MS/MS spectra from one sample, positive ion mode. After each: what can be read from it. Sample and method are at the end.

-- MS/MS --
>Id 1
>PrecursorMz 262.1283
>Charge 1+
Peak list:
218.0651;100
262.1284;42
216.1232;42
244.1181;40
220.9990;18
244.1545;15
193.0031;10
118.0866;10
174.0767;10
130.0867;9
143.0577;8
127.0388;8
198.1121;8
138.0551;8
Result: Composition C11H20NO6+; not identified further. A better scan would help confirm this. RT = 0.8 min

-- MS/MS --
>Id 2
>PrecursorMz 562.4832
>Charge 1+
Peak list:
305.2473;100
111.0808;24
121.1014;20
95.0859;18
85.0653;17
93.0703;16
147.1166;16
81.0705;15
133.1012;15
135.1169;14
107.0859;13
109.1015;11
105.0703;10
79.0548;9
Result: Best ion formula, uncertain: C35H64NO4+. (p = 0.79). RT = 10.3 min.
Annotated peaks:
79.0548: C6H7+
81.0705: C6H9+
85.0653: C5H9O+
93.0703: C7H9+
95.0859: C7H11+
105.0703: C8H9+
107.0859: C8H11+
109.1015: C8H13+
111.0808: C7H11O+
121.1014: C9H13+
133.1012: C10H13+
135.1169: C10H15+
147.1166: C11H15+

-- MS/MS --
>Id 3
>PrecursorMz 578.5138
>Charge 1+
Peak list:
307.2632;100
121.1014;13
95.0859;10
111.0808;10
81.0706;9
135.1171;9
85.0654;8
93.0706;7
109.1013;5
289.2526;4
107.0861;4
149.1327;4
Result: Best ion formula, uncertain: C36H68NO4+. RT = 10.6 min

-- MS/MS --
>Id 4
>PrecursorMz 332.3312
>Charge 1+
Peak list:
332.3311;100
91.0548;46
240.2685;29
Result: [M]+ of C23H42N; a weak lead is Benzyl-dimethyl-tetradecylammonium, CCCCCCCCCCCCCC[N+](C)(C)Cc1ccccc1 or something close to it. (p = 0.62). RT = 5.5 min.
Annotated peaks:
91.0548: C7H7+
240.2685: C16H34N+ loss of C7H8
332.3311: C23H42N+ (precursor)
Candidates, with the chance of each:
Benzyl-dimethyl-tetradecylammonium, CCCCCCCCCCCCCC[N+](C)(C)Cc1ccccc1 as [M]+, p=62%
Piptamine(antibiotic), CCCCCCCCCCCCCCCN(C)Cc1ccccc1 as [M+H]+, p=5%
N-benzylhexadecan-1-amine, CCCCCCCCCCCCCCCCNCc1ccccc1 as [M+H]+, p=3%
something else, p=30%

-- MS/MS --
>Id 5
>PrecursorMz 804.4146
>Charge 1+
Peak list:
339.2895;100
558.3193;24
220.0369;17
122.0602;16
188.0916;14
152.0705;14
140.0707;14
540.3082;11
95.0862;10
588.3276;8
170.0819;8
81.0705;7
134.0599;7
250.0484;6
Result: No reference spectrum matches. No confident formula. Fragments with one fitting formula: 170.0819 C8H12NO3+, 140.0707 C7H10NO2+, 122.0602 C7H8NO+, 95.0862 C7H11+, 81.0705 C6H9+. RT = 5.4 min

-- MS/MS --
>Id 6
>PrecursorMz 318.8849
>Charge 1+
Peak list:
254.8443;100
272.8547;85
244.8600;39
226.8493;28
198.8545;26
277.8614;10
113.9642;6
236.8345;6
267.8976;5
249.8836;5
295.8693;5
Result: Reads as inorganic or metal-containing ion. (p = 0.80). RT = 14.2 min

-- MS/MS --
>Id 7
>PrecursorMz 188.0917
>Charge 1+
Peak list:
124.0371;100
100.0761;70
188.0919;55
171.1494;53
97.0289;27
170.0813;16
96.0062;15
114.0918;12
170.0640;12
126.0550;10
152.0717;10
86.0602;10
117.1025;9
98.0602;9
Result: Composition C8H14NO4+; not identified further. Possibly formed in the source. RT = 0.6 min

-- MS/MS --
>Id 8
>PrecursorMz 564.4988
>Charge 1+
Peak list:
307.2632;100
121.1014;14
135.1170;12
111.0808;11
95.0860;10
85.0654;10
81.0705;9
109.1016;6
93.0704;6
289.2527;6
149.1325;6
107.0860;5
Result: C35H66NO4+; most likely C35H62O4 as [M+NH4]+. No structure assigned. RT = 10.7 min

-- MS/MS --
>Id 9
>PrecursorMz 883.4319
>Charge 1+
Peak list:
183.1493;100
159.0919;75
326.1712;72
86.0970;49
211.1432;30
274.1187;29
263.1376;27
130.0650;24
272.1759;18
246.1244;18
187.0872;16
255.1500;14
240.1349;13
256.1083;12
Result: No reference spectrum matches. No confident formula. Fragments with one fitting formula: 159.0919 C10H11N2+, 86.0970 C5H12N+. RT = 4.2 min

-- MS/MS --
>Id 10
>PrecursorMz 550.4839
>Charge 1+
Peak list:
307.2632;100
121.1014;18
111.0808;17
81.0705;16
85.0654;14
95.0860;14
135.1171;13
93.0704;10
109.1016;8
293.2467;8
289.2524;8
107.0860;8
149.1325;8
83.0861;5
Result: Best ion formula, uncertain: C34H64NO4+. RT = 10.3 min

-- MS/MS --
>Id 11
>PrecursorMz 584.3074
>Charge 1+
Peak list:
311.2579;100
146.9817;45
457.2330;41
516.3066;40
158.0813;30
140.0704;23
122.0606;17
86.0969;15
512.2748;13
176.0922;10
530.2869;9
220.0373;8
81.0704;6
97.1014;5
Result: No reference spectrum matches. No confident formula. Fragments with one fitting formula: 158.0813 C7H12NO3+, 122.0606 C7H8NO+, 97.1014 C7H13+, 86.0969 C5H12N+, 81.0704 C6H9+. RT = 5.2 min

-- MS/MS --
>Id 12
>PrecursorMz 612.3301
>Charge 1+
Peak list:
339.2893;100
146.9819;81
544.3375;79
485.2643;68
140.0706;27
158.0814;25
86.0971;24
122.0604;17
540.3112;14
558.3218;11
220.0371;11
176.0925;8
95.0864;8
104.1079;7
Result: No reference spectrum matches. No confident formula. Fragments with one fitting formula: 158.0814 C7H12NO3+, 122.0604 C7H8NO+, 104.1079 C5H14NO+, 95.0864 C7H11+, 86.0971 C5H12N+. RT = 5.8 min

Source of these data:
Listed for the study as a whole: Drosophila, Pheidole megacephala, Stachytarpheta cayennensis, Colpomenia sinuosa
MS platform: Q Exactive
Preparation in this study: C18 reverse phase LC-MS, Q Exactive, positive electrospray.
Material: insect
Latitude and longitude as deposited: 21.62 N, 158.02 W
Extract: methanol-water (4:1)
Method: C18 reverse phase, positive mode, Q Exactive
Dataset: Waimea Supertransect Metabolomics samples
